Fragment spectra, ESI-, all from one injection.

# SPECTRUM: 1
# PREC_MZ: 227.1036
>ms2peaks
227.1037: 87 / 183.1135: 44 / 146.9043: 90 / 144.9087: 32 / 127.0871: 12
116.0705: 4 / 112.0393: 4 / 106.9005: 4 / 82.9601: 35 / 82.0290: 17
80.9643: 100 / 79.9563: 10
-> The ion is C10H15N2O4-. Much of the strong signal is not assigned to this ion. RT 2.1 min. CE 57.

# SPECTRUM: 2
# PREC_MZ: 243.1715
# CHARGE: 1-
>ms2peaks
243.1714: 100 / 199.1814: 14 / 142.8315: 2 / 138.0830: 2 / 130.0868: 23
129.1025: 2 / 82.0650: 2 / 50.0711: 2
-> C12H23N2O3-; most likely C12H24N2O3 as [M-H]-. No structure assigned. Class: Carboxylic acids and derivatives. (p = 0.99). RT 2.1 min. CE 57.
Chance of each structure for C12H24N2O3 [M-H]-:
- Leucylleucine, CC(C)CC(N)C(=O)NC(CC(C)C)C(=O)O: 0.30
- H-Leu-Ile-OH, CCC(C)C(NC(=O)C(N)CC(C)C)C(=O)O: 0.13
- H-Ile-Leu-OH, CCC(C)C(N)C(=O)NC(CC(C)C)C(=O)O: 0.05
- Isoleucylisoleucine, CCC(C)C(N)C(=O)NC(C(=O)O)C(C)CC: 0.04
- none of these: 0.48
Peaks:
- m/z 82.0650 C5H8N- loss of C7H15NO3
- m/z 129.1025 C6H13N2O- loss of C6H10O2
- m/z 130.0868 C6H12NO2- loss of C6H11NO
- m/z 199.1814 C11H23N2O- loss of CO2
- m/z 243.1714 precursor

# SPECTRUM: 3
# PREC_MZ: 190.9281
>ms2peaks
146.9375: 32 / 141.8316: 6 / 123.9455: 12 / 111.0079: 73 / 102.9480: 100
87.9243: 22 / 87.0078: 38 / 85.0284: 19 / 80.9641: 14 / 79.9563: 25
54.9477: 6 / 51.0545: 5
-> Likely inorganic or metal-containing ion. (p = 0.80) The spectrum may be mixed. RT 2.1 min. CE 57.

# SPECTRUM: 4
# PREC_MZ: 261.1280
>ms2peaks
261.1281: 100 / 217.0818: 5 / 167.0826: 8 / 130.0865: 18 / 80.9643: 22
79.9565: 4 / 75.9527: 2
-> Ion formula probably C11H21N2O3S-. (p = 0.64). RT 2.1 min. CE 57.
Chance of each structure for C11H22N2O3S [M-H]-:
- methionylisoleucine, CCC(C)C(NC(=O)C(N)CCSC)C(=O)O: 0.15
- Met-Leu, CSCCC(N)C(=O)NC(CC(C)C)C(=O)O: 0.07
- none of these: 0.78
Peaks:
- m/z 80.9643 HO3S- loss of C11H20N2
- m/z 130.0865 C6H12NO2- loss of C5H9NOS
- m/z 167.0826 C8H11N2O2- loss of C3H10OS
- m/z 261.1281 precursor

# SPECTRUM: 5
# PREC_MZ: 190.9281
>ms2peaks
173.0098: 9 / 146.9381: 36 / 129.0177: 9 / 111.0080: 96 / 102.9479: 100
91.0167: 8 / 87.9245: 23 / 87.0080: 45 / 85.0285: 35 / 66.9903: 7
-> Likely inorganic or metal-containing ion. (p = 0.80) The spectrum may be mixed. RT 2.2 min. CE 57.

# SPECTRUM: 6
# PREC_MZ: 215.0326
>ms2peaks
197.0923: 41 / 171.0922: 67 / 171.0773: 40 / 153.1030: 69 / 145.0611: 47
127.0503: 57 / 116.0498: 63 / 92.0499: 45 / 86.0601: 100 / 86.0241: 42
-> Ion formula probably C10H8NaO4-. Another ion of the same compound would help confirm this. Much of the strong signal is not assigned to this ion. RT 2.3 min. CE 57.

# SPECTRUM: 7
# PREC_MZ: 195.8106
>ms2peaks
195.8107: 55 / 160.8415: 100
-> Likely inorganic or metal-containing ion. This scan alone may not settle the call. (p = 0.78). RT 2.3 min. CE 57.

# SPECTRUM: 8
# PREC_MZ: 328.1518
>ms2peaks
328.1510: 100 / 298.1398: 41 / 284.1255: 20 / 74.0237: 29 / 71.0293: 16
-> C14H22N3O6-; most likely C14H23N3O6 as [M-H]-. No structure assigned. This scan alone may not settle the call. (p = 0.70). RT 2.4 min. CE 57.
Peaks:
- m/z 74.0237 C2H4NO2-
- m/z 284.1255 C12H18N3O5- loss of C2H4O
- m/z 298.1398 C13H20N3O5- loss of CH2O
- m/z 328.1510 precursor

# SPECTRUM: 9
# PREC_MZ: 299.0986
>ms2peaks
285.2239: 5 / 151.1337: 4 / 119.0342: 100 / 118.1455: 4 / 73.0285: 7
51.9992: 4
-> Ion formula probably C10H19O10-. (p = 0.66). RT 2.4 min. CE 57.
Chance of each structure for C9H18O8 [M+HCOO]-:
- OCC(O)COC1OC(CO)C(O)C(O)C1O: 0.44
- none of these: 0.56
Peaks:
- m/z 73.0285 C3H5O2-
- m/z 119.0342 C4H7O4- loss of C6H12O6

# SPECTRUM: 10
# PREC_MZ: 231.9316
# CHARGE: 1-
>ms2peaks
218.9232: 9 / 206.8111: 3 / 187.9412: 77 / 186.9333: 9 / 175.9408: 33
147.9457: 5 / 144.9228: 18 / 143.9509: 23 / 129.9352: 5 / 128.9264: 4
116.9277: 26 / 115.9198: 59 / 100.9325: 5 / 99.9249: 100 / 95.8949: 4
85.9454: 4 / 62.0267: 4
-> Likely inorganic or metal-containing ion. (p = 0.80). RT 2.5 min. CE 57.

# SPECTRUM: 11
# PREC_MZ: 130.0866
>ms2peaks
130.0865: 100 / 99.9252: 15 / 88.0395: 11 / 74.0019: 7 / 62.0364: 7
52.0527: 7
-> The ion is C6H12NO2-. This scan alone may not settle the call. RT 2.5 min. CE 57.

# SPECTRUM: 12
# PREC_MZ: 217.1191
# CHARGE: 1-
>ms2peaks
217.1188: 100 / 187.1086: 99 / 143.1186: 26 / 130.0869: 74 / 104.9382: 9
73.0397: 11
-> Likely Serylleucine, CC(C)CC(NC(=O)C(N)CO)C(=O)O or a close isomer (C9H18N2O4, [M-H]-). (p = 0.72). RT 2.5 min. CE 57.
Chance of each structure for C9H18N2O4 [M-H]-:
- Serylleucine, CC(C)CC(NC(=O)C(N)CO)C(=O)O: 0.39
- Ser-Ile, CCC(C)C(NC(=O)C(N)CO)C(=O)O: 0.12
- none of these: 0.49
Peaks:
- m/z 73.0397 C2H5N2O- loss of C7H12O3
- m/z 130.0869 C6H12NO2- loss of C3H5NO2
- m/z 143.1186 C7H15N2O- loss of C2H2O3
- m/z 187.1086 C8H15N2O3- loss of CH2O
- m/z 217.1188 precursor

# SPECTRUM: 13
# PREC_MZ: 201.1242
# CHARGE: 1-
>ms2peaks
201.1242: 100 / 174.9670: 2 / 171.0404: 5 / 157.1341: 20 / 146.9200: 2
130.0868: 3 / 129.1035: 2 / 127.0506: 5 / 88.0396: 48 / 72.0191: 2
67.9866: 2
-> Likely Ala-Leu, CC(C)CC(NC(=O)C(C)N)C(=O)O or a close isomer (C9H18N2O3, [M-H]-). (p = 0.74). RT 2.6 min. CE 57.
Chance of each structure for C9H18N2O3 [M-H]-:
- Ala-Leu, CC(C)CC(NC(=O)C(C)N)C(=O)O: 0.74
- Ala-Ile, CCC(C)C(NC(=O)C(C)N)C(=O)O: 0.03
- none of these: 0.23
Peaks:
- m/z 88.0396 C3H6NO2- loss of C6H11NO
- m/z 127.0506 C5H7N2O2- loss of C4H10O
- m/z 129.1035 C6H13N2O- loss of C3H4O2
- m/z 130.0868 C6H12NO2- loss of C3H5NO
- m/z 157.1341 C8H17N2O- loss of CO2
- m/z 201.1242 precursor

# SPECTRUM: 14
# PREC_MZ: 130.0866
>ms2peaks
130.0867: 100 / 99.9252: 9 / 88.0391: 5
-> Ion formula probably C6H12NO2-. This scan alone may not settle the call. RT 2.6 min. CE 57.

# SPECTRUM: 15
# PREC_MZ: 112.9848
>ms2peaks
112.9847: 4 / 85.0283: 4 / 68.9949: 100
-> Tentatively Trifluoroacetic acid, O=C(O)C(F)(F)F (C2HF3O2, [M-H]-). (p = 0.60). RT 2.6 min. CE 57.
Chance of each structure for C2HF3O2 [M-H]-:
- Trifluoroacetic acid, O=C(O)C(F)(F)F: 0.60
- none of these: 0.40
Peaks:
- m/z 68.9949 CF3- loss of CO2
- m/z 112.9847 precursor

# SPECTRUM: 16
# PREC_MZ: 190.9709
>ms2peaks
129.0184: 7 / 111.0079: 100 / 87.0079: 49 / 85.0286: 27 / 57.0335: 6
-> Unassigned. The spectrum may be mixed. RT 2.7 min. CE 57.

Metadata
Instrument: Thermo Q Exactive HF hybrid Orbitrap
Study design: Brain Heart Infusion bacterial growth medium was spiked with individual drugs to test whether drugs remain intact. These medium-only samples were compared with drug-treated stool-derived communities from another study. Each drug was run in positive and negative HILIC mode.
Run type: medium control
Medium: Brain Heart Infusion
Treatment: Nizatidine
Material: bacterial growth medium
Dose: 20 µM
Dataset: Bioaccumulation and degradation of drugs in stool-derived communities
